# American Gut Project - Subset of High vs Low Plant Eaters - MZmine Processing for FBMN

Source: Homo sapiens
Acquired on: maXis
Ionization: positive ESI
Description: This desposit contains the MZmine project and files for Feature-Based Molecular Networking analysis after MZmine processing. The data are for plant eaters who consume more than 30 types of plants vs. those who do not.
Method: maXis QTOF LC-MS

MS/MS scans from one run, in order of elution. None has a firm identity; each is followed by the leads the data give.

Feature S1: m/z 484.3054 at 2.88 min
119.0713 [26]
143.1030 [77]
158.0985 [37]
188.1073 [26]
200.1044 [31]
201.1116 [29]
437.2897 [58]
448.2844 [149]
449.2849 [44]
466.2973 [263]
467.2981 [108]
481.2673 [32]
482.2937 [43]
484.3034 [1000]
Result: Best ion formula, uncertain: C29H42NO5+. A better scan would help confirm this.

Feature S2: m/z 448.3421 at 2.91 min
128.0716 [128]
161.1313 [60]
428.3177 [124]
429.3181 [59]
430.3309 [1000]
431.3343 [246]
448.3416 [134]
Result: The ion is C27H46NO4+. Likely class: Steroids and steroid derivatives. A better scan would help confirm this. (p = 0.98).
Fragment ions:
  448.3416 C27H46NO4+ precursor
  430.3309 C27H44NO3+ (H2O lost)
  161.1313 C12H17+

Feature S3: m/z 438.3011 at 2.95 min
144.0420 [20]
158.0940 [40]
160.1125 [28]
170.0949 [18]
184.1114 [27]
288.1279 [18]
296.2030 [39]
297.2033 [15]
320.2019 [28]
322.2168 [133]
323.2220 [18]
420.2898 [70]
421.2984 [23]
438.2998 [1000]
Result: Losses from the precursor: H2O to 420.2898. Low-mass fragments fit 160.1125 C11H14N+.

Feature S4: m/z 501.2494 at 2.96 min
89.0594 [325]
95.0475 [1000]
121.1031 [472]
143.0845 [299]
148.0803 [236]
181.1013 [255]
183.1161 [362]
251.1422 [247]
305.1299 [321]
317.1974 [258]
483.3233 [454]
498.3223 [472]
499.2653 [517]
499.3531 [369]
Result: Best ion formula, uncertain: C28H37O8+. A better scan would help confirm this. Some main peaks are unassigned, so the spectrum may be mixed.

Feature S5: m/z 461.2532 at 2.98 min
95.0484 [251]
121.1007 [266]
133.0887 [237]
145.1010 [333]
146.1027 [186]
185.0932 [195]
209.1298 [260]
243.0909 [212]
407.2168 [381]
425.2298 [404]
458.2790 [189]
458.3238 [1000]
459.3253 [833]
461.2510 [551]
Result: Best ion formula, uncertain: C26H37O7+. A better scan would help confirm this. Some main peaks are unassigned, so the spectrum may be mixed.

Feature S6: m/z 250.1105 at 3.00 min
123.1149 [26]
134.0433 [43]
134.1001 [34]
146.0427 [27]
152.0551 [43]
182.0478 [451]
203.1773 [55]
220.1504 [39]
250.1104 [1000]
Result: Ion C11H16N5S+, likely [M+H]+ of C11H15N5S; structure open. Likely class: Imidazopyrimidines. A better scan would help confirm this. (p = 0.91).
Ranked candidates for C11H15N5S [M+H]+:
  N-(3-methylbut-2-enyl)-2-methylsulfanyl-7H-purin-6-amine, CSc1nc(NCC=C(C)C)c2[nH]cnc2n1: 0.31
  other: 0.69
Fragment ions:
  250.1104 C11H16N5S+ precursor
  182.0478 C6H8N5S+ (C5H8 lost)

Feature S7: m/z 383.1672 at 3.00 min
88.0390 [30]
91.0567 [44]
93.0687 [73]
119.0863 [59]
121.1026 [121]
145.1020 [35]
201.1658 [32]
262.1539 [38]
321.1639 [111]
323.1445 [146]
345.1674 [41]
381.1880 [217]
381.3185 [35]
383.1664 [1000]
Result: Best ion formula, uncertain: C17H28NaO8+.

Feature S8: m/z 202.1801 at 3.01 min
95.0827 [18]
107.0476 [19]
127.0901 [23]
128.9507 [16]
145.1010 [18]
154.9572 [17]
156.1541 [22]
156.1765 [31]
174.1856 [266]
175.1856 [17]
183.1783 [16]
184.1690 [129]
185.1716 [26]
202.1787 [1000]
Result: Ion C11H24NO2+, likely [M+H]+ of C11H23NO2; structure open. (p = 0.86).
Fragment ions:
  202.1787 C11H24NO2+ precursor
  184.1690 C11H22NO+ (H2O lost)
  174.1856 C10H24NO+ (CO lost)

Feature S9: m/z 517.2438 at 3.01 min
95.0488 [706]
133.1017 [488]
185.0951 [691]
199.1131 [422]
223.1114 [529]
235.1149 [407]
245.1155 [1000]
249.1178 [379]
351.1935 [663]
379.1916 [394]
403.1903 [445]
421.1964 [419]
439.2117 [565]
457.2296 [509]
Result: Best ion formula, uncertain: C28H37O9+. (p = 0.55).
Fragment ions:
  439.2117 C26H31O6+ (C2H6O3 lost)
  403.1903 C26H27O4+
  379.1916 C24H27O4+
  351.1935 C23H27O3+
  245.1155 C15H17O3+
  223.1114 C16H15O+
  185.0951 C13H13O+
  133.1017 C10H13+
  95.0488 C6H7O+

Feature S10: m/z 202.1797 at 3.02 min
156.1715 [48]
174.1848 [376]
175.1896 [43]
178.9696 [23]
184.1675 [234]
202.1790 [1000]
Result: Ion C11H24NO2+, likely [M+H]+ of C11H23NO2; structure open. A better scan would help confirm this. (p = 0.80).
Fragment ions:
  202.1790 C11H24NO2+ precursor
  174.1848 C10H24NO+ (CO lost)

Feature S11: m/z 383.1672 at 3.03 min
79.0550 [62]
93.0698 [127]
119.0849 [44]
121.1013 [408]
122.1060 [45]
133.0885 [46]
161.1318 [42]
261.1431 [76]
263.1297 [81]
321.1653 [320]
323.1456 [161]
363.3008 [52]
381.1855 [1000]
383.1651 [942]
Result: Ion C17H28NaO8+, likely [M+Na]+ of C17H28O8; structure open. Likely class: Carboxylic acids and derivatives. (p = 0.95).
Ranked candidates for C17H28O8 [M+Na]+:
  4,6,8-triacetyloxynonan-2-yl acetate, CC(=O)OC(C)CC(CC(CC(C)OC(C)=O)OC(C)=O)OC(C)=O: 0.25
  [5-acetyloxy-3,3-bis(2-acetyloxyethyl)pentyl] acetate, CC(=O)OCCC(CCOC(C)=O)(CCOC(C)=O)CCOC(C)=O: 0.23
  [(2R,3R,4R,5S)-3,4,5-triacetyloxynonan-2-yl] acetate, CCCCC(OC(C)=O)C(OC(C)=O)C(OC(C)=O)C(C)OC(C)=O: 0.08
  other: 0.44
Fragment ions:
  383.1651 C17H28NaO8+ precursor
  323.1456 C15H24NaO6+ (C2H4O2 lost)
  321.1653 C16H26NaO5+ (CH2O3 lost)
  161.1318 C12H17+
  121.1013 C9H13+
  119.0849 C9H11+
  93.0698 C7H9+
  79.0550 C6H7+

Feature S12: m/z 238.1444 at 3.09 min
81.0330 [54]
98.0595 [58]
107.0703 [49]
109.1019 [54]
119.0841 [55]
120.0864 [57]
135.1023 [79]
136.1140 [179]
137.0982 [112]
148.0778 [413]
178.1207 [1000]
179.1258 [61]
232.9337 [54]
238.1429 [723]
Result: The ion is C13H20NO3+. A better scan would help confirm this. Some main peaks are unassigned, so the spectrum may be mixed.

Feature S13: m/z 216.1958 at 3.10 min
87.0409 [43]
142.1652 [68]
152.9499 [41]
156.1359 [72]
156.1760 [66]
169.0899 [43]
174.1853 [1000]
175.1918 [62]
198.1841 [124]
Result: Formula candidates: C12H26NO2+ (42% of fragment height). Top candidate: [M+H]+ of C12H25NO2. Under C12H26NO2+: fragment formulas: 198.1841 C12H24NO+, 174.1853 C10H24NO+. Losses from the precursor: H2O to 198.1841, C2H2O to 174.1853.

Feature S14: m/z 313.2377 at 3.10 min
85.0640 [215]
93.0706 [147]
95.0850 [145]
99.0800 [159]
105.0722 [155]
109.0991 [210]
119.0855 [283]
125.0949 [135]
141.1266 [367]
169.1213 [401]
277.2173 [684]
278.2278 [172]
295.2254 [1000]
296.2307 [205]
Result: Ion C18H33O4+, likely [M+H]+ of C18H32O4; structure open. (p = 0.85).
Fragment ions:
  295.2254 C18H31O3+ (H2O lost)
  169.1213 C10H17O2+
  141.1266 C9H17O+
  125.0949 C8H13O+
  119.0855 C9H11+
  99.0800 C6H11O+
  95.0850 C7H11+
  93.0706 C7H9+
  85.0640 C5H9O+

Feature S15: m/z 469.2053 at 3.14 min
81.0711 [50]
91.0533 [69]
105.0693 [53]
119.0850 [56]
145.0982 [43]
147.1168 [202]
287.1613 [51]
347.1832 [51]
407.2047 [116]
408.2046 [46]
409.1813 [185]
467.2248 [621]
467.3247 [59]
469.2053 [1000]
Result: Losses from the precursor: C2H4O2 to 409.1813. Low-mass fragments fit 147.1168 C11H15+, 119.0850 C9H11+, 105.0693 C8H9+, 91.0533 C7H7+.

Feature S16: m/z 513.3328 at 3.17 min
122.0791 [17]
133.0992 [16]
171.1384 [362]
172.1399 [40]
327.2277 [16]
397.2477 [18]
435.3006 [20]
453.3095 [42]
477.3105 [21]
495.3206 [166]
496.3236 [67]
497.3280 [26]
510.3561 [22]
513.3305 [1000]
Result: Best ion formula, uncertain: C30H45N2O5+. (p = 0.55).
Fragment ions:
  513.3305 C30H45N2O5+ precursor
  495.3206 C30H43N2O4+ (H2O lost)
  477.3105 C30H41N2O3+ (2 H2O lost)
  453.3095 C28H41N2O3+ (C2H4O2 lost)
  435.3006 C28H39N2O2+ (C2H6O3 lost)
  397.2477 C24H33N2O3+
  327.2277 C17H31N2O4+
  171.1384 C10H19O2+

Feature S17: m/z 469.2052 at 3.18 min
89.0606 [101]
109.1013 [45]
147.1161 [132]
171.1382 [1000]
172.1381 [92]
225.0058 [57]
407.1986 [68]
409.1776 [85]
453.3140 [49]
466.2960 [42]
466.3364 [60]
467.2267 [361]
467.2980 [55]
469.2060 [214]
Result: Low-mass fragments fit 171.1382 C10H19O2+, 147.1161 C11H15+.

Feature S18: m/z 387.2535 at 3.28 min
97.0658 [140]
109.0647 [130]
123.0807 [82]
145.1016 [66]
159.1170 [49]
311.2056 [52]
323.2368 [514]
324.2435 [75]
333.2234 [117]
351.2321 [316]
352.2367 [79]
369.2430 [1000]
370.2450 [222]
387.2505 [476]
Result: Tentatively 3,12-Dioxochol-4-en-24-oic Acid, CC(CCC(=O)O)C1CCC2C3CCC4=CC(=O)CCC4(C)C3CC(=O)C12C or a related isomer (C24H34O4, [M+H]+). Likely class: Steroids and steroid derivatives. (p = 0.50).
Ranked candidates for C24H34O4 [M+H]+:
  3,12-Dioxochol-4-en-24-oic Acid, CC(CCC(=O)O)C1CCC2C3CCC4=CC(=O)CCC4(C)C3CC(=O)C12C: 0.40
  CC12CCC(=O)C=C1CCC1C2CCC2(C)C1C1CCC1C2(O)CCC(=O)O: 0.03
  other: 0.57
Fragment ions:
  387.2505 C24H35O4+ precursor
  369.2430 C24H33O3+ (H2O lost)
  351.2321 C24H31O2+ (2 H2O lost)
  323.2368 C23H31O+ (CH2O2 + H2O lost)
  159.1170 C12H15+
  145.1016 C11H13+
  123.0807 C8H11O+
  109.0647 C7H9O+

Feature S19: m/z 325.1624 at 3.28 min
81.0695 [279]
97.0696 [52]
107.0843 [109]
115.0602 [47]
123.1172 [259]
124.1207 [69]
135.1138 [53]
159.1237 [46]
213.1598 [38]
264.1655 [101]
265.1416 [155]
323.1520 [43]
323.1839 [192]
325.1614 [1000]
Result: Best ion formula, uncertain: C15H26NaO6+. A better scan would help confirm this. (p = 0.71).
Fragment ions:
  325.1614 C15H26NaO6+ precursor
  123.1172 C9H15+
  107.0843 C8H11+
  81.0695 C6H9+

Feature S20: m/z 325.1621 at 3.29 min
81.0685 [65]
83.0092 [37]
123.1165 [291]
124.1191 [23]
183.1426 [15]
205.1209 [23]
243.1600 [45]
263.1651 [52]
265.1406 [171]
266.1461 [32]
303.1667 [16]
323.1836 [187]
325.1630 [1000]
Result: Best ion formula, uncertain: C15H26NaO6+. A better scan would help confirm this. (p = 0.75).
Fragment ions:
  325.1630 C15H26NaO6+ precursor
  265.1406 C13H22NaO4+ (C2H4O2 lost)
  205.1209 C13H17O2+
  123.1165 C9H15+
  83.0092 C2H4NaO2+
  81.0685 C6H9+

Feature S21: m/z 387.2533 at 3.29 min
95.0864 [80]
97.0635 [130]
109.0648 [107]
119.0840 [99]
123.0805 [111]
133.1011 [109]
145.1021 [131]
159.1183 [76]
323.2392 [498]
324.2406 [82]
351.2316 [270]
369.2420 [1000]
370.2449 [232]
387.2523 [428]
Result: The ion is C24H35O4+. A better scan would help confirm this. (p = 0.91).
Fragment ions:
  387.2523 C24H35O4+ precursor
  369.2420 C24H33O3+ (H2O lost)
  351.2316 C24H31O2+ (2 H2O lost)
  133.1011 C10H13+
  123.0805 C8H11O+
  109.0648 C7H9O+
  97.0635 C6H9O+

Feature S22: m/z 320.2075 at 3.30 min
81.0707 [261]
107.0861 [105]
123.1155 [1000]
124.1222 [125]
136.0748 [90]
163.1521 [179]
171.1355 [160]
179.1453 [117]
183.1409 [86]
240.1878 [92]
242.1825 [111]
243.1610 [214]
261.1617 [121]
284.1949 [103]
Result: Best ion formula, uncertain: C15H30NO6+. A better scan would help confirm this. (p = 0.78).
Fragment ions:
  136.0748 C8H10NO+
  123.1155 C9H15+
  107.0861 C8H11+
  81.0707 C6H9+

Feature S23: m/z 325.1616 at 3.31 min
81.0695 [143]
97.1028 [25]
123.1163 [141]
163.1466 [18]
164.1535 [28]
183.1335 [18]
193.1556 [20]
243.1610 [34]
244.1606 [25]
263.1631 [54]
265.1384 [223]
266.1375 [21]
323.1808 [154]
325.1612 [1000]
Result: Best ion formula, uncertain: C15H26NaO6+. A better scan would help confirm this. (p = 0.77).
Fragment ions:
  325.1612 C15H26NaO6+ precursor
  265.1384 C13H22NaO4+ (C2H4O2 lost)
  193.1556 C11H22NaO+
  163.1466 C12H19+
  123.1163 C9H15+
  81.0695 C6H9+

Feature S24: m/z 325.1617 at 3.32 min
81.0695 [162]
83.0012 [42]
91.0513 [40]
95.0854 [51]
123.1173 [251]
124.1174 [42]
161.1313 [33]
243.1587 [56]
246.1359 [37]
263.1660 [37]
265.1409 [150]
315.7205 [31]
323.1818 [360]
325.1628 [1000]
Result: Best ion formula, uncertain: C15H26NaO6+. (p = 0.53).
Fragment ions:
  325.1628 C15H26NaO6+ precursor
  265.1409 C13H22NaO4+ (C2H4O2 lost)
  243.1587 C13H23O4+ (C2H3NaO2 lost)
  161.1313 C12H17+
  123.1173 C9H15+
  95.0854 C7H11+
  81.0695 C6H9+

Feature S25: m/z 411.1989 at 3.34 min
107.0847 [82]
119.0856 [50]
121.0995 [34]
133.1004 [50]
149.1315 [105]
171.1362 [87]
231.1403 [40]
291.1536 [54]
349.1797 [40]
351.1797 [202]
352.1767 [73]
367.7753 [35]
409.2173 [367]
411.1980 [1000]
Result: The ion is C19H32NaO8+. A better scan would help confirm this.

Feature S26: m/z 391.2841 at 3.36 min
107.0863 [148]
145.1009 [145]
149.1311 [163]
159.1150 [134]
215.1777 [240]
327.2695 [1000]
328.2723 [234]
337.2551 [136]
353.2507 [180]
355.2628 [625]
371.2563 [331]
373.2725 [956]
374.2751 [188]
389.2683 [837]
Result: Ion C24H39O4+, likely [M+H]+ of C24H38O4; structure open.

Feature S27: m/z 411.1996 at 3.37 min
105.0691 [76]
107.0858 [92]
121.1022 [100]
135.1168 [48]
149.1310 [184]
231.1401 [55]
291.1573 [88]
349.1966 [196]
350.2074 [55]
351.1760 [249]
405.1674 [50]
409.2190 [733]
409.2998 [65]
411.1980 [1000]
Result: Ion C19H32NaO8+, likely [M+Na]+ of C19H32O8; structure open. (p = 0.86).
Fragment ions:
  411.1980 C19H32NaO8+ precursor
  351.1760 C17H28NaO6+ (C2H4O2 lost)
  349.1966 C18H30NaO5+ (CH2O3 lost)
  149.1310 C11H17+
  135.1168 C10H15+
  107.0858 C8H11+
  105.0691 C8H9+

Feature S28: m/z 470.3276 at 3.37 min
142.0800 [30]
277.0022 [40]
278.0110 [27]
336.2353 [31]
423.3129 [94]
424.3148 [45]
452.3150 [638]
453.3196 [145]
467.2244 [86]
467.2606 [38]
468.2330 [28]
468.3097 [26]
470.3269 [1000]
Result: Formula candidates: C29H44NO4+ (47% of fragment height). Top candidate: [M+H]+ of C29H43NO4. Losses from the precursor: H2O to 452.3150.

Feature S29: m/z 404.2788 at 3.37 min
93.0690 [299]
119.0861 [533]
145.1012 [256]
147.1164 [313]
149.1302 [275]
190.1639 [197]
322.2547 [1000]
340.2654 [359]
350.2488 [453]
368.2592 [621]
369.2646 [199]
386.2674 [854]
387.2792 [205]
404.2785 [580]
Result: Best ion formula, uncertain: C24H38NO4+. A better scan would help confirm this. (p = 0.69).
Fragment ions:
  404.2785 C24H38NO4+ precursor
  386.2674 C24H36NO3+ (H2O lost)
  368.2592 C24H34NO2+ (2 H2O lost)
  350.2488 C24H32NO+ (3 H2O lost)
  147.1164 C11H15+
  145.1012 C11H13+
  119.0861 C9H11+
  93.0690 C7H9+
